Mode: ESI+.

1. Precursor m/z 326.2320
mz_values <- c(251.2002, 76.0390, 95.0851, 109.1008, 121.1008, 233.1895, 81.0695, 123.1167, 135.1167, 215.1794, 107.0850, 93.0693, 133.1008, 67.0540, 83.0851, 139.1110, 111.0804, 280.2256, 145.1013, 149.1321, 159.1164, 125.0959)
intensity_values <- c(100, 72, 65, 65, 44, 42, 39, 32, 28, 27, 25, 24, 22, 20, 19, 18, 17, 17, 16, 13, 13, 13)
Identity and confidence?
Tentatively the lipid FA 16:2;O amide of glycine (C18H31NO4, [M+H]+). Confidence 0.70. tR 20.0 min.
Peaks: 67.0540: C5H7+; 76.0390: C2H6NO2+; 81.0695: C6H9+; 83.0851: C6H11+; 93.0693: C7H9+; 95.0851: C7H11+; 107.0850: C8H11+; 109.1008: C8H13+; 111.0804: C7H11O+; 121.1008: C9H13+; 123.1167: C9H15+; 125.0959: C8H13O+; 133.1008: C10H13+; 135.1167: C10H15+; 139.1110: C9H15O+; 145.1013: C11H13+; 149.1321: C11H17+; 159.1164: C12H15+; 215.1794: C16H23+; 233.1895: C16H25O+; 251.2002: C16H27O2+; 280.2256: C17H30NO2+

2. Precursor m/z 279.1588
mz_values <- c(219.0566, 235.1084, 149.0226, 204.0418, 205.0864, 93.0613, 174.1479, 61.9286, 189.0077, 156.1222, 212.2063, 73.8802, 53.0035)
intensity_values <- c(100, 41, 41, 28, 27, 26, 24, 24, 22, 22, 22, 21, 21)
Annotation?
Tentative composition C16H23O4+. tR 14.5 min.

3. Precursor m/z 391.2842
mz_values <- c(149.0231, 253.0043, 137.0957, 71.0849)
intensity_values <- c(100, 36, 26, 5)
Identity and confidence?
Tentatively Dioctyl Phthalate, CCCCCCCCOC(=O)c1ccccc1C(=O)OCCCCCCCC or a related isomer (C24H38O4, [M+H]+). Class: Benzene and substituted derivatives. Confidence 0.60. tR 19.1 min.
Possible structures for C24H38O4 [M+H]+ (probability): Dioctyl Phthalate, CCCCCCCCOC(=O)c1ccccc1C(=O)OCCCCCCCC (7%); 2-hexadecoxycarbonylbenzoic acid, CCCCCCCCCCCCCCCCOC(=O)c1ccccc1C(=O)O (3%); other (90%)
Peaks: 71.0849: C5H11+; 137.0957: C9H13O+; 149.0231: C8H5O3+

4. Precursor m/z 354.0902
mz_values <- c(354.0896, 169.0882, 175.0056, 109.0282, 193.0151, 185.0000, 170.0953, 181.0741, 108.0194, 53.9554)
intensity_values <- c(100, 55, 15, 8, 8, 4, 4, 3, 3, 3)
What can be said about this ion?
Likely formula C18H15N3O3S ([M+H]+, ion C18H16N3O3S+). Confidence 0.89. tR 17.6 min.
Possible structures for C18H15N3O3S [M+H]+ (probability): 3-[(4-anilinophenyl)diazenyl]benzene-1-sulfonic acid, O=S(=O)(O)c1cccc(N=Nc2ccc(Nc3ccccc3)cc2)c1 (34%); 4-[(4-anilinophenyl)diazenyl]benzenesulfonic acid, O=S(=O)(O)c1ccc(N=Nc2ccc(Nc3ccccc3)cc2)cc1 (34%); other (32%)
Peaks: 108.0194: C4H2N3O+; 109.0282: C6H5O2+; 169.0882: C12H11N+•; 170.0953: C12H12N+; 185.0000: C6H5N2O3S+; 354.0896: C18H16N3O3S+ precursor

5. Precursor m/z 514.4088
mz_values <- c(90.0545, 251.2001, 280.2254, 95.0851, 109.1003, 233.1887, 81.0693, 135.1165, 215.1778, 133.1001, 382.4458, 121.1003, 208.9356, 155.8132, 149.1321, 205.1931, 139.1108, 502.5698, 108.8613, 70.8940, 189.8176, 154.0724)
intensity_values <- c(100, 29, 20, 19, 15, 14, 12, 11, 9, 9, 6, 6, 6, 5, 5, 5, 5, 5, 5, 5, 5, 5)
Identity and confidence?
Formula candidates: C29H56NO6+ 0.77. Under C29H56NO6+: main product ions: 280.2254 C17H30NO2+, 251.2001 C16H27O2+, 233.1887 C16H25O+, 215.1778 C16H23+, 149.1321 C11H17+, 139.1108 C9H15O+, 135.1165 C10H15+, 133.1001 C10H13+, 121.1003 C9H13+, 109.1003 C8H13+, 95.0851 C7H11+, 81.0693 C6H9+. tR 20.6 min.

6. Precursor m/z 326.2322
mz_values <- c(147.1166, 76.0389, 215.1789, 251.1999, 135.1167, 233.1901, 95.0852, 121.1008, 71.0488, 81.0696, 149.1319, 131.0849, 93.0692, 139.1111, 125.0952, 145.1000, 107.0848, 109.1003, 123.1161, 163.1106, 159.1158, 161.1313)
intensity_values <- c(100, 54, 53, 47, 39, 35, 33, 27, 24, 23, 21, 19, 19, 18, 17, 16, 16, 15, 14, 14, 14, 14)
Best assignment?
Tentatively the lipid FA 16:2;O amide of glycine (C18H31NO4, [M+H]+). Confidence 0.68. tR 15.8 min.
Peaks: 71.0488: C4H7O+; 76.0389: C2H6NO2+; 81.0696: C6H9+; 93.0692: C7H9+; 95.0852: C7H11+; 107.0848: C8H11+; 109.1003: C8H13+; 121.1008: C9H13+; 123.1161: C9H15+; 125.0952: C8H13O+; 131.0849: C10H11+; 135.1167: C10H15+; 139.1111: C9H15O+; 145.1000: C11H13+; 147.1166: C11H15+; 149.1319: C11H17+; 159.1158: C12H15+; 161.1313: C12H17+; 163.1106: C11H15O+; 215.1789: C16H23+; 233.1901: C16H25O+; 251.1999: C16H27O2+

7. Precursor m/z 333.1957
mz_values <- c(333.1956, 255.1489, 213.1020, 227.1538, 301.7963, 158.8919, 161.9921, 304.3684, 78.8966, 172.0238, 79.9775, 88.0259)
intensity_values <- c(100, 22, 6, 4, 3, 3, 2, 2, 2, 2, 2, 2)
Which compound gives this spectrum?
Tentative composition C22H25N2O+. Confidence 0.70. tR 18.0 min.
Possible structures for C22H24N2O [M+H]+ (probability): Cc1[nH]nc2c1C(c1ccccc1)C1=C(C2)CC2(CCCC2)CC1=O (14%); other (86%)
Peaks: 213.1020: C13H13N2O+; 227.1538: C15H19N2+; 255.1489: C16H19N2O+; 333.1956: C22H25N2O+ precursor

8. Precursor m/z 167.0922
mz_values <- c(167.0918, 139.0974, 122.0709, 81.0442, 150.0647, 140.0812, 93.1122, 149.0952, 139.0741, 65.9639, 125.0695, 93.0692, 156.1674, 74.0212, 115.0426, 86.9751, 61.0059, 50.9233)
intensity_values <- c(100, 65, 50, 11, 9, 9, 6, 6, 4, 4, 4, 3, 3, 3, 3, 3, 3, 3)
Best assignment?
Precursor loses NH3 to 150.0647, HCN to 140.0812, CO to 139.0974, CH3NO to 122.0709. Formula candidates: C7H11N4O+ 0.93. Under C7H11N4O+: fragments: 150.0647 C7H8N3O+, 140.0812 C6H10N3O+, 139.0974 C6H11N4+, 122.0709 C6H8N3+, 81.0442 C4H5N2+. tR 14.9 min.

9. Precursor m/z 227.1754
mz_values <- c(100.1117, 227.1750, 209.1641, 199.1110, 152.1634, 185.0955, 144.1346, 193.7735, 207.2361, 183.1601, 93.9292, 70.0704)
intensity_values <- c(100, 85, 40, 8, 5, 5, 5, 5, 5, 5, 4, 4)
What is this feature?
The ion is C12H23N2O2+. This scan alone may not settle the call. Confidence 0.92. tR 17.2 min.
Possible structures for C12H22N2O2 [M+H]+ (probability): 1,8-diazacyclotetradecane-2,7-dione, O=C1CCCCC(=O)NCCCCCCN1 (33%); other (67%)
Peaks: 100.1117: C6H14N+; 209.1641: C12H21N2O+; 227.1750: C12H23N2O2+ precursor

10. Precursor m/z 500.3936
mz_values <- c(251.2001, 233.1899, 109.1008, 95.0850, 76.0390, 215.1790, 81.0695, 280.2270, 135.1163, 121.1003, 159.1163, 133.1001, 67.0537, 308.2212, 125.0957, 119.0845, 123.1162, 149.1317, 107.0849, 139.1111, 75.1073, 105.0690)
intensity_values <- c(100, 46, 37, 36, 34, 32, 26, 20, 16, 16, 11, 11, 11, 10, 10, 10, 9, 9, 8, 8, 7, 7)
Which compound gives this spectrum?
Tentative composition C28H54NO6+. Confidence 0.61. tR 20.0 min.
Peaks: 67.0537: C5H7+; 76.0390: C2H6NO2+; 81.0695: C6H9+; 95.0850: C7H11+; 105.0690: C8H9+; 107.0849: C8H11+; 109.1008: C8H13+; 119.0845: C9H11+; 121.1003: C9H13+; 123.1162: C9H15+; 125.0957: C8H13O+; 133.1001: C10H13+; 135.1163: C10H15+; 139.1111: C9H15O+; 149.1317: C11H17+; 159.1163: C12H15+; 215.1790: C16H23+; 233.1899: C16H25O+; 251.2001: C16H27O2+; 280.2270: C17H30NO2+

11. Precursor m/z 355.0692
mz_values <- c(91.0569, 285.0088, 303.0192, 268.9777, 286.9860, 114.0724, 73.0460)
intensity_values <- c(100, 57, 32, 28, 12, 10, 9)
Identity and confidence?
Reads as siloxane background ion. Confidence 0.95. tR 16.6 min.

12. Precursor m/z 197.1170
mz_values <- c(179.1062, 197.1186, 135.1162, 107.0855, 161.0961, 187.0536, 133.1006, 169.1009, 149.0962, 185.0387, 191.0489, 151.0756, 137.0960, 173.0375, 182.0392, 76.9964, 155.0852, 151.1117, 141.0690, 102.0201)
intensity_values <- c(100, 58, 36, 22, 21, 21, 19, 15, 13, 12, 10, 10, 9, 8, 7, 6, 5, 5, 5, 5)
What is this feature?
Precursor loses H2O to 179.1062, 2 H2O to 161.0961, CH2O2 + H2O to 133.1006. Formula candidates: C11H17O3+ 0.95. Top candidate: [M+H]+ of C11H16O3. Under C11H17O3+: fragment formulas: 179.1062 C11H15O2+, 161.0961 C11H13O+, 151.1117 C10H15O+, 151.0756 C9H11O2+, 149.0962 C10H13O+, 137.0960 C9H13O+, 135.1162 C10H15+, 133.1006 C10H13+, 107.0855 C8H11+. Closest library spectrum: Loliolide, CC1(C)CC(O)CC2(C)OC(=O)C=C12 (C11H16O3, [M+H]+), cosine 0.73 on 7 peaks; too weak to name it. tR 15.0 min.

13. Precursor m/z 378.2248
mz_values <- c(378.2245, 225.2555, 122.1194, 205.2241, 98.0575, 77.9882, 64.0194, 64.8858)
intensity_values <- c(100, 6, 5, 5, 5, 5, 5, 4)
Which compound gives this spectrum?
Tentative composition C19H33NNaO5+. This ion alone may not settle the call. tR 16.2 min.

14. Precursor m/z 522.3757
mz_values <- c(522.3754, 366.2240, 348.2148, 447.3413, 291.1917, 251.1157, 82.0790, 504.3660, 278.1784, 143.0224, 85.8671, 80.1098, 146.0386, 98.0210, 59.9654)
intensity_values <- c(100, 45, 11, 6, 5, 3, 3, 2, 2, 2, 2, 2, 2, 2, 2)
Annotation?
Tentative composition C28H53NNaO6+. Confidence 0.61. tR 19.9 min.
Peaks: 98.0210: C2H5NNaO2+; 291.1917: C16H28NaO3+; 366.2240: C18H33NNaO5+; 522.3754: C28H53NNaO6+ precursor

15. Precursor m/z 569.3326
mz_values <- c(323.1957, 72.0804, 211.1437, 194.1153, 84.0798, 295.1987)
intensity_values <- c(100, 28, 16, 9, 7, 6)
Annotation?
Low-mass fragments fit 72.0804 C4H10N+. Formula candidates: C31H45N4O6+ 0.11. tR 17.9 min.

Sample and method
Source given for the study: environmental samples
Acquired on: Q Exactive
Preparation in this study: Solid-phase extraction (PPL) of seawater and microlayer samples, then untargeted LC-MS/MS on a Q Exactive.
Run details: extract: solid-phase extraction (PPL); setting: seaspray mesocosm; material: sea surface microlayer
Project: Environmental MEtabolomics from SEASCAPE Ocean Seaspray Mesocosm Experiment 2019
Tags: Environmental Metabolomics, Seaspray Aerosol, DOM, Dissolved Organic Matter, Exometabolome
